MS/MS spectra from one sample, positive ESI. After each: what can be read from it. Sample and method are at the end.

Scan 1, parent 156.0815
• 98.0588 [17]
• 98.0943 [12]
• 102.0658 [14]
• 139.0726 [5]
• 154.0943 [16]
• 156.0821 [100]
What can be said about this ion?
Ion formula probably C11H10N+. A better scan would help confirm this. Observed at 9.7 min.

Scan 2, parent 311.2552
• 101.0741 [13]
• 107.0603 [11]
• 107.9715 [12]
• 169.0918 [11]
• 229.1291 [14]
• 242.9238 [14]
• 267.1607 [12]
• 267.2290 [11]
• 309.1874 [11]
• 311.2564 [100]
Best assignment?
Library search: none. Formula: undetermined. By mass alone: 107.0603 C6H7N2+. Observed at 9.8 min.

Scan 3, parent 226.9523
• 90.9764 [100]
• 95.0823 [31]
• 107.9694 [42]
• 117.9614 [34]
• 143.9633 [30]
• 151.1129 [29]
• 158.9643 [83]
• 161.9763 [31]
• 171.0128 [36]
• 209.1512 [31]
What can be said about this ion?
Likely inorganic or metal-containing ion. A better scan would help confirm this. Observed at 9.7 min.

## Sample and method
Source: Homo sapiens
MS platform: maXis
Preparation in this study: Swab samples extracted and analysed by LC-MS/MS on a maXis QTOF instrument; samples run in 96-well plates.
Study design: Untargeted MS/MS of swabs from human skin (hand) and from surfaces in their homes (walls and floors of living room, bedroom, kitchen, bathroom) in Amazon cities. The design allows comparing body skin with house surfaces and surfaces between rooms and cities.
Material: skin of right hand
Project: Amazon skin and environmental samples
Keywords: Amazon, skin, environment
Accession: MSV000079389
